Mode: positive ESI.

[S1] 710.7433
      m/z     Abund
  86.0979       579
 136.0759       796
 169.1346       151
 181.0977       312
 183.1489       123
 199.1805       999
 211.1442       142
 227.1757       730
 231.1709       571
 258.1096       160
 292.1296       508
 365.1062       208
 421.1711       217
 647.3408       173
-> By mass alone: 169.1346 C9H17N2O+, 136.0759 C8H10NO+. Commonly read as 136.0759 (tyrosine immonium), though other structures fit. Retention 305 s.

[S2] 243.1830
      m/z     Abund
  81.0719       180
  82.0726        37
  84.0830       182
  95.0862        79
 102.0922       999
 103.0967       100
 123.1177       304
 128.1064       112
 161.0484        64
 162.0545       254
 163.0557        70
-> By mass alone: 123.1177 C9H15+, 95.0862 C7H11+. Retention 120 s.

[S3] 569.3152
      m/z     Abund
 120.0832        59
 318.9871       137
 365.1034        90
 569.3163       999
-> Composition C24H50NaO13+; not identified further. This ion alone may not settle the call. Retention 231 s.

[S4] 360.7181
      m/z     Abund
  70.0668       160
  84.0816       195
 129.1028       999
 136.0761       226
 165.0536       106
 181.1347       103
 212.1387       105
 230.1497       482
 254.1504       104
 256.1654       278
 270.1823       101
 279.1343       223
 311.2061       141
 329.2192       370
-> By mass alone: 136.0761 C8H10NO+, 129.1028 C6H13N2O+. Commonly read as 136.0761 (tyrosine immonium), though other structures fit. Retention 207 s.

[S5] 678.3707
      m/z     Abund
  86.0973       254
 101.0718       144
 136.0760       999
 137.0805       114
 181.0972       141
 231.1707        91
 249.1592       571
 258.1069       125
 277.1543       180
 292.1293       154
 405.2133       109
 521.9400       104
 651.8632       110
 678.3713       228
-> By mass alone: 136.0760 C8H10NO+. Commonly read as 136.0760 (tyrosine immonium), though other structures fit. Retention 298 s.

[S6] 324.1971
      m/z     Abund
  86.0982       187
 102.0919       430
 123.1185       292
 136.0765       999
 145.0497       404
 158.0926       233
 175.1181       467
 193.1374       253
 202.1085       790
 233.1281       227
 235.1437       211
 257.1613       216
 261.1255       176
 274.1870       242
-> By mass alone: 136.0765 C8H10NO+, 102.0919 C5H12NO+. Commonly read as 136.0765 (tyrosine immonium), though other structures fit. Retention 197 s.

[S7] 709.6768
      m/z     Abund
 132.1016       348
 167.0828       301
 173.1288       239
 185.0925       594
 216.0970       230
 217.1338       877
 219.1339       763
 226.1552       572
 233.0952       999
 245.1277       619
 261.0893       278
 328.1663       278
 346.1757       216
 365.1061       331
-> By mass alone: 173.1288 C8H17N2O2+. Retention 269 s.

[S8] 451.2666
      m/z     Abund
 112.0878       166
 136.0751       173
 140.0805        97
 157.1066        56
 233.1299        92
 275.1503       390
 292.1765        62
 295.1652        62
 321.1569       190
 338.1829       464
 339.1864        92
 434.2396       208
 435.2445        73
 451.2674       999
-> [M+H]+ of C21H34N6O5; a weak lead is Arg-Tyr-Ile, CCC(C)C(NC(=O)C(Cc1ccc(O)cc1)NC(=O)C(N)CCCN=C(N)N)C(=O)O or something close to it. Retention 191 s.
Peak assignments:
m/z 112.0878 C5H10N3+
m/z 136.0751 C8H10NO+
m/z 233.1299 C13H17N2O2+
m/z 275.1503 C14H19N4O2+
m/z 292.1765 C14H22N5O2+
m/z 295.1652 C15H23N2O4+
m/z 321.1569 C15H21N4O4+
m/z 338.1829 C15H24N5O4+
m/z 434.2396 C21H32N5O5+ loss of NH3
m/z 451.2674 C21H35N6O5+ (precursor)
Chance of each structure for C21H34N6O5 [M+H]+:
Arg-Tyr-Ile, CCC(C)C(NC(=O)C(Cc1ccc(O)cc1)NC(=O)C(N)CCCN=C(N)N)C(=O)O, p=0.05
Arg-Tyr-Leu, CC(C)CC(NC(=O)C(Cc1ccc(O)cc1)NC(=O)C(N)CCCN=C(N)N)C(=O)O, p=0.05
something else, p=0.90

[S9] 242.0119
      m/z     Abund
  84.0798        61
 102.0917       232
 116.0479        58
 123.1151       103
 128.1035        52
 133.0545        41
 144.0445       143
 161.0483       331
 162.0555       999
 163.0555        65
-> Tentative composition C9H8NO5S+. The call may need more than this one scan. Retention 114 s.
Peak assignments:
m/z 144.0445 C9H6NO+ loss of H2O4S
m/z 161.0483 C9H7NO2+•
m/z 162.0555 C9H8NO2+ loss of SO3

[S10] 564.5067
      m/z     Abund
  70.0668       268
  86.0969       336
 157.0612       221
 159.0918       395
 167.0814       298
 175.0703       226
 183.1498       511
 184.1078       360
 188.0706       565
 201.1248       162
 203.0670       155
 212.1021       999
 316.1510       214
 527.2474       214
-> By mass alone: 159.0918 C10H11N2+, 157.0612 C6H9N2O3+, 86.0969 C5H12N+. Commonly read as 159.0918 (tryptophan immonium), 86.0969 (leucine or isoleucine immonium), though other structures fit. Retention 266 s.

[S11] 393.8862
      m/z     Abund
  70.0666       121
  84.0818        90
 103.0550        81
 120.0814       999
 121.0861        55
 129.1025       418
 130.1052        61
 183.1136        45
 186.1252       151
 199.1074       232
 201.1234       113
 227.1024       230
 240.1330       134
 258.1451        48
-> By mass alone: 129.1025 C6H13N2O+, 120.0814 C8H10N+, 103.0550 C8H7+. Commonly read as 120.0814 (phenylalanine immonium), though other structures fit. Retention 230 s.

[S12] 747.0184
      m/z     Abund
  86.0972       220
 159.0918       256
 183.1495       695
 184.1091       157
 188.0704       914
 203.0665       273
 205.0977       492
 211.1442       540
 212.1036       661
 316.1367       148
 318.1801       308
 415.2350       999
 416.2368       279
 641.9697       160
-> By mass alone: 159.0918 C10H11N2+, 86.0972 C5H12N+. Commonly read as 159.0918 (tryptophan immonium), 86.0972 (leucine or isoleucine immonium), though other structures fit. Retention 267 s.

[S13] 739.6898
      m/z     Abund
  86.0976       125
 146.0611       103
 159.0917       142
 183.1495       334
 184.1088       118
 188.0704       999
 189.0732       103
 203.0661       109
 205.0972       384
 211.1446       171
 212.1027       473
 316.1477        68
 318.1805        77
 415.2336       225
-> By mass alone: 159.0917 C10H11N2+. Retention 267 s.

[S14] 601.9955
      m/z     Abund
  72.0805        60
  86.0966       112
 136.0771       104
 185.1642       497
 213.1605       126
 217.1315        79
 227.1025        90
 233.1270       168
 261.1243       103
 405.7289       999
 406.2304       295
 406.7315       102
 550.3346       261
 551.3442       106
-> By mass alone: 86.0966 C5H12N+, 72.0805 C4H10N+. Retention 257 s.

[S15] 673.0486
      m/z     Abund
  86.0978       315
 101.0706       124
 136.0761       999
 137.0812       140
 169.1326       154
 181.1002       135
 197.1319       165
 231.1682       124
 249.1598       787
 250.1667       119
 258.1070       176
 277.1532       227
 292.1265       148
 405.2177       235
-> By mass alone: 136.0761 C8H10NO+, 101.0706 C4H9N2O+. Commonly read as 136.0761 (tyrosine immonium), though other structures fit. Retention 299 s.

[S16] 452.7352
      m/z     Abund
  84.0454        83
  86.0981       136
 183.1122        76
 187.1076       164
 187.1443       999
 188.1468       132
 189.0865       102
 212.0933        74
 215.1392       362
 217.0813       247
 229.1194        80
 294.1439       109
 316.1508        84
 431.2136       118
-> No annotation. Retention 232 s.

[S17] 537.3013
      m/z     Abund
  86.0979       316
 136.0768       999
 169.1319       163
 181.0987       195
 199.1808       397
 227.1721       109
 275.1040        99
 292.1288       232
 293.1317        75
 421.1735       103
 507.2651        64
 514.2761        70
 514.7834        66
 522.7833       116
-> Unknown. Retention 306 s.

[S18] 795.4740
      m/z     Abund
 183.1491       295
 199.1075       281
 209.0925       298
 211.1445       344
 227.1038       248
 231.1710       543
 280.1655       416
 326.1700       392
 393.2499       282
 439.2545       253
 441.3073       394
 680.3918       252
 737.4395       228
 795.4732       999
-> Not annotated. Retention 291 s.

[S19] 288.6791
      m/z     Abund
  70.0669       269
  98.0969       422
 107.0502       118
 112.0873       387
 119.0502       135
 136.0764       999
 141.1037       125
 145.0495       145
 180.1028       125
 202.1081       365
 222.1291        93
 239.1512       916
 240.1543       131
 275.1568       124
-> No confident match or formula. Retention 227 s.

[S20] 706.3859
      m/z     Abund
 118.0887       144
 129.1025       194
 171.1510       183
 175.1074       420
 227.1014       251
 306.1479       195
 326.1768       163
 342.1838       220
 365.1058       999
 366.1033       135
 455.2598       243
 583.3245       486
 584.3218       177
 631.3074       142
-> By mass alone: 129.1025 C6H13N2O+. Retention 293 s.

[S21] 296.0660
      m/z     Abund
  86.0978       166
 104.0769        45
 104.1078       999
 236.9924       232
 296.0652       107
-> [M+K]+ of C8H20NO6P, probably Glycero-3-phosphocholine, C[N+](C)(C)CCOP(=O)([O-])OCC(O)CO. Likely class: Glycerophospholipids. Retention 15 s.
Peak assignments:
m/z 104.1078 C5H14NO+ choline
m/z 236.9924 C5H11KO6P+ (*CCOP(=O)([O-])OCC(O)CO)
m/z 296.0652 C8H20KNO6P+ (precursor)
Chance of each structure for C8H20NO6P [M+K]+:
Glycero-3-phosphocholine, C[N+](C)(C)CCOP(=O)([O-])OCC(O)CO, p=0.87
something else, p=0.13

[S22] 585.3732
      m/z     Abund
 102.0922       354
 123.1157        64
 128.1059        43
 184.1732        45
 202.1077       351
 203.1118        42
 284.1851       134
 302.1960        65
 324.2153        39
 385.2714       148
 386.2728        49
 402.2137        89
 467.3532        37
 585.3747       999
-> Ion C30H53N2O9+, likely [M+H]+ of C30H52N2O9; structure open. Retention 189 s.
Peak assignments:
m/z 102.0922 C5H12NO+
m/z 202.1077 C9H16NO4+
m/z 302.1960 C15H28NO5+
m/z 385.2714 C20H37N2O5+
m/z 402.2137 C19H32NO8+
m/z 585.3747 C30H53N2O9+ (precursor)

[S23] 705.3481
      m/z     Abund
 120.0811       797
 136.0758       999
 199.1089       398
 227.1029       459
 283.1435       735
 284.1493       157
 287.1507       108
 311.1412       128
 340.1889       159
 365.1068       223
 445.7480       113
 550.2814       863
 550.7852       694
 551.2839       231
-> By mass alone: 136.0758 C8H10NO+, 120.0811 C8H10N+. Commonly read as 136.0758 (tyrosine immonium), 120.0811 (phenylalanine immonium), though other structures fit. Retention 279 s.

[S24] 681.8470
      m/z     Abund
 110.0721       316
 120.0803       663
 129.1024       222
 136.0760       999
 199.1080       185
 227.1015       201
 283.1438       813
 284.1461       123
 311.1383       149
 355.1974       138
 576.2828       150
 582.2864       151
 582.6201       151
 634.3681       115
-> By mass alone: 136.0760 C8H10NO+, 129.1024 C6H13N2O+. Commonly read as 136.0760 (tyrosine immonium), though other structures fit. Retention 230 s.

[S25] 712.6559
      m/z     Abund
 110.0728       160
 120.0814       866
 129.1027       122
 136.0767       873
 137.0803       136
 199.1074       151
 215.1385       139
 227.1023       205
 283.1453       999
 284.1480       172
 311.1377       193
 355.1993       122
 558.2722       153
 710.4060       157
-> By mass alone: 129.1027 C6H13N2O+, 120.0814 C8H10N+. Commonly read as 120.0814 (phenylalanine immonium), though other structures fit. Retention 234 s.

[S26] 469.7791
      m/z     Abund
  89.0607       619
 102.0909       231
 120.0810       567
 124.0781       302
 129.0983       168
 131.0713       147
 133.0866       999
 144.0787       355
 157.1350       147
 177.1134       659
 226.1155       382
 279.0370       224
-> By mass alone: 133.0866 C6H13O3+, 120.0810 C8H10N+. Commonly read as 133.0866 (polyethylene glycol unit), 120.0810 (phenylalanine immonium), though other structures fit. Retention 260 s.

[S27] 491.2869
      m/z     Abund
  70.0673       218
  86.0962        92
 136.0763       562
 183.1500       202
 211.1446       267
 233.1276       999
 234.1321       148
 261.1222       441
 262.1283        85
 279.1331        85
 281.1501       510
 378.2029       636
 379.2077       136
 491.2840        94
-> Ion C25H39N4O6+, likely [M+H]+ of C25H38N4O6; structure open. Likely class: Polypeptides. Retention 228 s.
Peak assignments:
m/z 86.0962 C5H12N+
m/z 136.0763 C8H10NO+
m/z 183.1500 C10H19N2O+
m/z 211.1446 C11H19N2O2+
m/z 281.1501 C14H21N2O4+
m/z 378.2029 C19H28N3O5+
m/z 491.2840 C25H39N4O6+ (precursor)
Chance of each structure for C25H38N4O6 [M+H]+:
CCC(C)C(N)C(=O)N1CCCC1C(=O)NC(Cc1ccc(O)cc1)C(=O)NC(C(=O)O)C(C)C (in silico), p=0.11
CC(C)CC(N)C(=O)N1CCCC1C(=O)NC(Cc1ccc(O)cc1)C(=O)NC(C(=O)O)C(C)C (in silico), p=0.08
something else, p=0.81

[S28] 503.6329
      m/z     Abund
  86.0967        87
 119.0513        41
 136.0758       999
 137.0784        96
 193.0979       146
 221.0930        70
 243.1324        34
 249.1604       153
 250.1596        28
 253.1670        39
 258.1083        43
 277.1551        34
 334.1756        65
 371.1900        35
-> By mass alone: 136.0758 C8H10NO+, 86.0967 C5H12N+. Commonly read as 136.0758 (tyrosine immonium), though other structures fit. Retention 285 s.

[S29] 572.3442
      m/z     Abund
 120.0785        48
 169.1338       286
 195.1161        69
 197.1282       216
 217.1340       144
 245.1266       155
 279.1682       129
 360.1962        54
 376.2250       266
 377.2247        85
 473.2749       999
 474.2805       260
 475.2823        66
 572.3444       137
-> Composition C30H46N5O6+; not identified further. Retention 262 s.

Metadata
Source given for the study: food metagenome
Mass spectrometer: maXis
Method: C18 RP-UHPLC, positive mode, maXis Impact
Material: Milk_cows_fluid_whole
Extract: ethanol
Title: GFOP - Food - Plate8 normalLQ
